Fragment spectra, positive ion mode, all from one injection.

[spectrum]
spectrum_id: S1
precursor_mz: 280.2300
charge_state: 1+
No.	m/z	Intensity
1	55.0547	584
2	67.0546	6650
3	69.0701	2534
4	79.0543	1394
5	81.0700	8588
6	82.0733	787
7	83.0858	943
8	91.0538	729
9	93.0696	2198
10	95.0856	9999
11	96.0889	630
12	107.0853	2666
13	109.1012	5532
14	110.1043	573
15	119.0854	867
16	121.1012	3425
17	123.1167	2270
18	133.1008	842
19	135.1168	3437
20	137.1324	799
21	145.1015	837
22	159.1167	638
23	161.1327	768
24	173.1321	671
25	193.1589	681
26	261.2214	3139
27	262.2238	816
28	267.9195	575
Small ions: 79.0543 C6H7+, 69.0701 C5H9+, 67.0546 C5H7+, 55.0547 C4H7+. It comes off at 6.2 min.

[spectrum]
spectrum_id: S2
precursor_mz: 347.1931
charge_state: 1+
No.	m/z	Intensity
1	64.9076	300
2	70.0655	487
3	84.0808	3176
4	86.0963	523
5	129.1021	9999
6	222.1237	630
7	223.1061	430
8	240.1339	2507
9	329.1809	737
[M+H]+ of C14H26N4O6; a weak lead is Glu-Lys-Ala, CC(NC(=O)C(CCCCN)NC(=O)C(N)CCC(=O)O)C(=O)O or something close to it. It comes off at 2.0 min.
Structure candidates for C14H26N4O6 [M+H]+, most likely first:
- Glu-Lys-Ala, CC(NC(=O)C(CCCCN)NC(=O)C(N)CCC(=O)O)C(=O)O, p=0.61
- not listed, p=0.39
Peaks:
- m/z 70.0655 C4H8N+
- m/z 84.0808 C5H10N+
- m/z 86.0963 C5H12N+
- m/z 129.1021 C6H13N2O+
- m/z 222.1237 C11H16N3O2+ (loss of C3H11NO4)
- m/z 240.1339 C11H18N3O3+ (loss of C3H9NO3)
- m/z 329.1809 C14H25N4O5+ (loss of H2O)

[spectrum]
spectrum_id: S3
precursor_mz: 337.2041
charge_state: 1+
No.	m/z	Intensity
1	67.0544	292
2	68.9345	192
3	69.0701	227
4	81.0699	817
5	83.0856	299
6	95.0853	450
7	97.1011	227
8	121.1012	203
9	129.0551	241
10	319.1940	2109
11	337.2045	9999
Mass differences fit H2O to 319.1940. Tentative formulas, best first: C19H30ClN2O+ (86% of fragment height); C16H33O5S+ (93% of fragment height). The first would be C19H29ClN2O as [M+H]+. Assuming C19H30ClN2O+: peaks explained: 319.1940 C19H28ClN2+, 121.1012 C9H13+, 97.1011 C7H13+, 95.0853 C7H11+, 83.0856 C6H11+, 81.0699 C6H9+, 69.0701 C5H9+, 67.0544 C5H7+. It comes off at 6.5 min.

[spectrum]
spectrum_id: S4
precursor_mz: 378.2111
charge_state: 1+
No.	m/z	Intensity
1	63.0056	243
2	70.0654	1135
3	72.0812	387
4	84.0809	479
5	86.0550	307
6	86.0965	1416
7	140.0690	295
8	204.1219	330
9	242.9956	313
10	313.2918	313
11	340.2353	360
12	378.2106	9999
Small ions: 86.0965 C5H12N+, 84.0809 C5H10N+, 72.0812 C4H10N+, 70.0654 C4H8N+. Commonly read as 86.0965 (leucine or isoleucine immonium), 84.0809 (lysine or pipecolate immonium), 70.0654 (proline immonium), though other structures fit. Tentative formulas, best first: C17H32NO8+ (48% of fragment height). It comes off at 2.1 min.

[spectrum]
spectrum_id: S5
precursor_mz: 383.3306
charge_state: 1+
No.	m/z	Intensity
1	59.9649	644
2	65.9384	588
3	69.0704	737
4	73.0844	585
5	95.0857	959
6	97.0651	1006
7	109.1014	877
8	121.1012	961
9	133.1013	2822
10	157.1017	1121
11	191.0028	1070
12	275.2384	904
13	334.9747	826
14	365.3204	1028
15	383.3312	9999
Tentative composition C27H43O+. It comes off at 8.4 min.
Structure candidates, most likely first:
- 24-Dehydroprevitamin D3, CC(C)=CCCC(C)C1CCC2C(C=CC3=C(C)CCC(O)C3)=CCCC21C as [M+H]+, p=0.13
- alfacalcidol, C=C1C(=CC=C2CCCC3(C)C2CCC3C(C)CCCC(C)C)CC(O)CC1O as [M+H-H2O]+, p=0.07
- 20,22-dihydroxycholesterol, CC(C)CCC(O)C(C)(O)C1CCC2C3CC=C4CC(O)CCC4(C)C3CCC21C as [M+H-2H2O]+, p=0.04
- not listed, p=0.76
Peaks:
- m/z 69.0704 C5H9+
- m/z 95.0857 C7H11+
- m/z 97.0651 C6H9O+
- m/z 109.1014 C8H13+
- m/z 121.1012 C9H13+
- m/z 133.1013 C10H13+
- m/z 157.1017 C12H13+
- m/z 365.3204 C27H41+ (loss of H2O)
- m/z 383.3312 C27H43O+ (precursor)

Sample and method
Organism: Rattus
Mass spectrometer: Q Exactive
Preparation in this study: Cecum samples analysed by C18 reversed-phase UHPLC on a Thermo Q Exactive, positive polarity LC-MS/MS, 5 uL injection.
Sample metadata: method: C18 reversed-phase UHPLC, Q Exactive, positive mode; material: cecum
Dataset: SEED - Rat Cecum
Tags: SEED, CMI, rat, cecum
